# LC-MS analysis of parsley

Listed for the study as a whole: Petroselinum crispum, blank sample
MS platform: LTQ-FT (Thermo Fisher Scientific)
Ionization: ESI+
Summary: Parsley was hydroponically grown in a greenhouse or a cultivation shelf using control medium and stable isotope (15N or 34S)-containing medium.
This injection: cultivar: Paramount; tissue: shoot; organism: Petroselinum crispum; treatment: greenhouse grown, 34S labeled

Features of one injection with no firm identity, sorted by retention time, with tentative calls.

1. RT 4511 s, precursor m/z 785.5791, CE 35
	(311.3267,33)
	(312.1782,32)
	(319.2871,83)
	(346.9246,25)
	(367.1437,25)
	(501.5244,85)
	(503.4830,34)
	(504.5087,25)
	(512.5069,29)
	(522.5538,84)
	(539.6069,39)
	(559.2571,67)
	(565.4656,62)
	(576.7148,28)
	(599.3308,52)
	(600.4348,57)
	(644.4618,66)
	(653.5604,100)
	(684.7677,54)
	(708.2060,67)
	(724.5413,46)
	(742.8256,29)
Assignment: Tentatively the lipid PE 38:4 (C43H78NO8P, [M+NH4]+).

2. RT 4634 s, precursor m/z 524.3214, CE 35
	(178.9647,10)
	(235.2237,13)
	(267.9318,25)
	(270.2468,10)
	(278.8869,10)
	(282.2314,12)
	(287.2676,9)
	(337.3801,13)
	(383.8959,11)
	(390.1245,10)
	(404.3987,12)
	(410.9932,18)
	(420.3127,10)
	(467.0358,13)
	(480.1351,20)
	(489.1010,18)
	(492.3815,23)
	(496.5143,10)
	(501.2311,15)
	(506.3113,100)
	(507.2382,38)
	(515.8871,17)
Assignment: Fragments: 506.3113 C28H44NO7+, 420.3127 C25H42NO4+. Best ion formula, uncertain: C28H46NO8+. Much of the strong signal is not assigned to this ion.

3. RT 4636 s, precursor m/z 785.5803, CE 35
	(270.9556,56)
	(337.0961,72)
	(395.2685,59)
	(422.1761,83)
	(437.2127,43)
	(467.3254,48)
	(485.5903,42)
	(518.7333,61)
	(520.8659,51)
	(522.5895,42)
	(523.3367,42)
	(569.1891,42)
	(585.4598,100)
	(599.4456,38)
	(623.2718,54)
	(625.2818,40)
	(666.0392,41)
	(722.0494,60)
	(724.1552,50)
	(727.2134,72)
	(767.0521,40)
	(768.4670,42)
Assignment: Fragments: 599.4456 C34H64O6P+, 585.4598 C29H66N2O7P+, 467.3254 C22H48N2O6P+. Tentatively the lipid PE 38:4 (C43H78NO8P, [M+NH4]+).

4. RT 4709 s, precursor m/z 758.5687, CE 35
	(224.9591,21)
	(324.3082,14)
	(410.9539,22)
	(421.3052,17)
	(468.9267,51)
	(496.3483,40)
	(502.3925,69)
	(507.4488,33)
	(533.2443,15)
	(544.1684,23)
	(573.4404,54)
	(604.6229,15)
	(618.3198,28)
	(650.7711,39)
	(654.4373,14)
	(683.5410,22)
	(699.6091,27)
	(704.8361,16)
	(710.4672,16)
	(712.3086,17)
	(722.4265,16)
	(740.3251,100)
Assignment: Best ion formula, uncertain: C42H81NO8P+. This scan alone may not settle the call. Much of the strong signal is not assigned to this ion.

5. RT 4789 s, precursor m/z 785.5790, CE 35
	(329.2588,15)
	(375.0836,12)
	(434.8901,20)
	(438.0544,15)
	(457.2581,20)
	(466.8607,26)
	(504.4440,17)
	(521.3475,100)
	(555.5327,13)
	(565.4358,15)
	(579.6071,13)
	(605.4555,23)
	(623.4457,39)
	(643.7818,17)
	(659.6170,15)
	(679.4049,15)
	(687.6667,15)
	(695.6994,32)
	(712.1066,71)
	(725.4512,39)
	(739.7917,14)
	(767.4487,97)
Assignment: Best ion formula, uncertain: C43H82N2O8P+. Much of the strong signal is not assigned to this ion.

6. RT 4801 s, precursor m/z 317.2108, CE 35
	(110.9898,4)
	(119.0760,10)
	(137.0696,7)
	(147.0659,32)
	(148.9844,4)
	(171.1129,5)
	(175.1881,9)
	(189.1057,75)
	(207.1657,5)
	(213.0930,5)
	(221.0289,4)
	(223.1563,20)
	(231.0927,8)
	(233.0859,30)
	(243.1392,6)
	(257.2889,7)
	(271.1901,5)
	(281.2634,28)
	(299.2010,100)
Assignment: Composition C20H29O3+; not identified further. Much of the strong signal is not assigned to this ion.

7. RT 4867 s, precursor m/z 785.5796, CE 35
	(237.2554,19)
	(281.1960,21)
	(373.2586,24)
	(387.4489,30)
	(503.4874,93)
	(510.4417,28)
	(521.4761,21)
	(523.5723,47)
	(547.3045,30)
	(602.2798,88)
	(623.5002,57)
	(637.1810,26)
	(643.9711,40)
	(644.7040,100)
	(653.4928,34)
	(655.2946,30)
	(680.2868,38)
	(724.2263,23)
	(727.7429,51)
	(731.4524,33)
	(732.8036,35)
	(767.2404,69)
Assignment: Best ion formula, uncertain: C43H82N2O8P+. Much of the strong signal is not assigned to this ion.

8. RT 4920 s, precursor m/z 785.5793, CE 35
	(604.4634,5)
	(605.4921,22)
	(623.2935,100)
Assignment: Best ion formula, uncertain: C43H82N2O8P+. Much of the strong signal is not assigned to this ion.
